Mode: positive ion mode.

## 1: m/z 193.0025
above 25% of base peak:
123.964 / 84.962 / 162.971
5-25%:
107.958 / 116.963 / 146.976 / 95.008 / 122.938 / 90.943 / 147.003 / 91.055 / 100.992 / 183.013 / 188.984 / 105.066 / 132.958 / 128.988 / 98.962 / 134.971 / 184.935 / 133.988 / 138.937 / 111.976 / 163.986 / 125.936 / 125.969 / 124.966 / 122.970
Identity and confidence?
Losses from the precursor: CH2O2 + H2O to 128.988. Retention time: 34 s.

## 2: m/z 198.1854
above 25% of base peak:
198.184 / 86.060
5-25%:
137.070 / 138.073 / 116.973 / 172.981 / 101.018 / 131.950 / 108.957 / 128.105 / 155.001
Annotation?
Best ion formula, uncertain: C12H24NO+. Retention time: 180 s.

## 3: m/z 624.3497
above 25% of base peak:
184.072 [C5H15NO4P+] / 439.344 [C26H47O5+ loss of C3H8NO6P] / 86.096 [C5H12N+] / 88.040 [C3H6NO2+] / 440.344
5-25%:
95.087 / 83.085 [C6H11+] / 125.002 / 341.300 / 95.050 [C6H7O+] / 101.023 [C4H5O3+] / 425.328 [C25H45O5+ loss of C4H10NO6P] / 155.008 / 81.114 / 105.072 / 183.138 [C11H19O2+] / 201.074 / 98.985 [H4O4P+] / 124.049 / 81.070 [C6H9+] / 170.078 / 117.052 / 154.984 [C2H3O8+] / 140.068 / 280.302 [C19H38N+] / 283.269 / 251.164 [C15H23O3+] / 129.050
What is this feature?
Tentatively the lipid PS 23:1;O (C29H54NO11P, [M+H]+). A better scan would help confirm this. Retention time: 230 s.

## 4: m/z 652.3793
above 25% of base peak:
184.073 [C5H15NO4P+] / 81.069 [C6H9+] / 467.369 [C28H52O3P+ loss of C3H7NO8] / 124.998 [C2H6O4P+]
5-25%:
86.097 [C5H12N+] / 85.103 [C6H13+] / 341.308 / 354.301 [C21H40NO3+] / 97.065 [C6H9O+] / 185.076 / 465.365 / 95.084 [C7H11+] / 83.085 [C6H11+] / 155.003 / 425.324 [C25H45O5+] / 85.029 [C4H5O2+] / 98.982 / 208.935 / 91.054 [C7H7+] / 196.065 / 435.489
below 5%:
331.274 / 127.043 / 168.101 [C9H14NO2+] / 81.030 / 650.449 / 216.107 / 649.402
What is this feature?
Best ion formula, uncertain: C31H59NO11P+. Retention time: 231 s.

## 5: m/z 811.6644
above 25% of base peak:
184.073 [C5H15NO4P+]
5-25%:
86.097 [C5H12N+] / 125.000 [C2H6O4P+] / 185.076
Annotation?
Likely the lipid SM 42:3;O2 (C47H91N2O6P, [M+H]+). Retention time: 245 s.

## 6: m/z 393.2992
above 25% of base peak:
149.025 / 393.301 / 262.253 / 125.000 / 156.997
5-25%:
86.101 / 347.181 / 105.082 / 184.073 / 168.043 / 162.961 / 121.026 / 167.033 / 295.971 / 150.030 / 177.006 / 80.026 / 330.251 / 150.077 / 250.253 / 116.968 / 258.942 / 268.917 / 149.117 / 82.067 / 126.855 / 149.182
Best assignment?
Unknown. Retention time: 291 s.

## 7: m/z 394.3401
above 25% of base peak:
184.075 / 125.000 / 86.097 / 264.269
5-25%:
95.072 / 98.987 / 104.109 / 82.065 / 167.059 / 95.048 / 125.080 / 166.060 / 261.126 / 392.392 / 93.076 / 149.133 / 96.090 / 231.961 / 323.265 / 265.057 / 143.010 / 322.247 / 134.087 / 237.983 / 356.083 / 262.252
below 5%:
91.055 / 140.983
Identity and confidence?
Unknown. Retention time: 322 s.

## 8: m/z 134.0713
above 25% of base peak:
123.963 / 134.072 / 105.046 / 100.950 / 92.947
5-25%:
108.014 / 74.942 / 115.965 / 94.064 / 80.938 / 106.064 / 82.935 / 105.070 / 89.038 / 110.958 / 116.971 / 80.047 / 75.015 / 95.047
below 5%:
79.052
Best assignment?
Best ion formula, uncertain: C7H8N3+. A better scan would help confirm this. Much of the strong signal is not assigned to this ion. Retention time: 340 s.

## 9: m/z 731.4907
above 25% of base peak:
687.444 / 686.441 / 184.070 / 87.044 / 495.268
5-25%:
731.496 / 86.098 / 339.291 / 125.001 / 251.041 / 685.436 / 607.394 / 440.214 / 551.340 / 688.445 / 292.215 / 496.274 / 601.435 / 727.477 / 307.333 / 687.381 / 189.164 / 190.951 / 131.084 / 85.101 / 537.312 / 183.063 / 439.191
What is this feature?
No confident match or formula. Retention time: 389 s.

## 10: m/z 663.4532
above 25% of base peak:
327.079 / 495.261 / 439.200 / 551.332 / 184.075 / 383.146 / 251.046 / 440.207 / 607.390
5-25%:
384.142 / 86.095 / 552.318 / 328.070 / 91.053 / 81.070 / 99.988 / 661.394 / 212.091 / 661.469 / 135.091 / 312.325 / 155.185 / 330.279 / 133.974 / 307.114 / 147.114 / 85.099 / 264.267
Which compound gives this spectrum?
Losses from the precursor: C4H8 to 607.390. Retention time: 392 s.

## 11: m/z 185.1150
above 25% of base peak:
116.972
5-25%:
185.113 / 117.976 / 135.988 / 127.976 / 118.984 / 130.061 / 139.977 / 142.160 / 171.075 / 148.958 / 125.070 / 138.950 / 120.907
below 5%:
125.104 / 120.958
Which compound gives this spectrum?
Reads as inorganic or metal-containing ion. A better scan would help confirm this. Retention time: 430 s.

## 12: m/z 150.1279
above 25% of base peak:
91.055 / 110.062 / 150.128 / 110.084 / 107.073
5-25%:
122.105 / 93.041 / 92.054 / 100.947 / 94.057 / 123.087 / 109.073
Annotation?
Composition C10H16N+; not identified further. Retention time: 449 s.

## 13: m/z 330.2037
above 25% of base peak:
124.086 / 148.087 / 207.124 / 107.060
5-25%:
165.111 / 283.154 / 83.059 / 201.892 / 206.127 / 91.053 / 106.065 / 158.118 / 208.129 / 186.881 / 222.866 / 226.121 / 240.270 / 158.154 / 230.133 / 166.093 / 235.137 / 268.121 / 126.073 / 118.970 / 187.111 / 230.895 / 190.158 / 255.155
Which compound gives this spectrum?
Ranked ion formulas (unconfirmed): C15H28N3O5+, score 0.09. Retention time: 458 s.

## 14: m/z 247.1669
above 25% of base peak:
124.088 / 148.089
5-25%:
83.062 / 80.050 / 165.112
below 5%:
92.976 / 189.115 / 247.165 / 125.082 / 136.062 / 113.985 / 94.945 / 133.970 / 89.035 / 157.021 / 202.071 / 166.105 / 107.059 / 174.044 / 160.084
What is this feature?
Possibly a dimer of the ion at 124.088. Ranked ion formulas (unconfirmed): C11H23N2O4+, score 0.12. Retention time: 464 s.

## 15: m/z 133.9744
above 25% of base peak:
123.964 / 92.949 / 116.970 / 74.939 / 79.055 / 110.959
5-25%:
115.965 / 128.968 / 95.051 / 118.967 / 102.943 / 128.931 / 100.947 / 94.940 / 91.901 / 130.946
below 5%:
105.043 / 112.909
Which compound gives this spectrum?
Reads as inorganic or metal-containing ion. A better scan would help confirm this. Retention time: 465 s.

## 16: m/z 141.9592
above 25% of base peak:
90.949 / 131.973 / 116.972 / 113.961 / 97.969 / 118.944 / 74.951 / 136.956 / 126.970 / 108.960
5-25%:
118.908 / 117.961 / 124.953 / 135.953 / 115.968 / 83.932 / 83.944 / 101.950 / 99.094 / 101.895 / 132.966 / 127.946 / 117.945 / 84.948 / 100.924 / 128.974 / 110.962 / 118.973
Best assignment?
Reads as inorganic or metal-containing ion. Retention time: 471 s.

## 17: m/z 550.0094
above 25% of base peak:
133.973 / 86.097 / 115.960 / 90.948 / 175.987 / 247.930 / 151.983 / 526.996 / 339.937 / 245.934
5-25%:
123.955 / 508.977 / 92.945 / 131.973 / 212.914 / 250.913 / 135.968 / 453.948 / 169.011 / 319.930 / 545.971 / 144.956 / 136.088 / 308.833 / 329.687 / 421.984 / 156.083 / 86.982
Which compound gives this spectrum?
Unknown. Retention time: 482 s.

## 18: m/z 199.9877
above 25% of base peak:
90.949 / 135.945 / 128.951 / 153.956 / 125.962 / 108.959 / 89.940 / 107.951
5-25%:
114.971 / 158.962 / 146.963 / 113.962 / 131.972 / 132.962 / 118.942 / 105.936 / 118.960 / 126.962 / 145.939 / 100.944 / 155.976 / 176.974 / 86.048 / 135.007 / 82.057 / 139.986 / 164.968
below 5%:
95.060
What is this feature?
Reads as inorganic or metal-containing ion. Retention time: 484 s.

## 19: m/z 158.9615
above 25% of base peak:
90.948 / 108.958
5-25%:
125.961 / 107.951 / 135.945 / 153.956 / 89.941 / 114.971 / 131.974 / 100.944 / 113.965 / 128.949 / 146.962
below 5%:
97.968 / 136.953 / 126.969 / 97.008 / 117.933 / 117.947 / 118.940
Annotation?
Reads as inorganic or metal-containing ion. Retention time: 497 s.

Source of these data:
Instrument: maXis
Run type: blank
Study: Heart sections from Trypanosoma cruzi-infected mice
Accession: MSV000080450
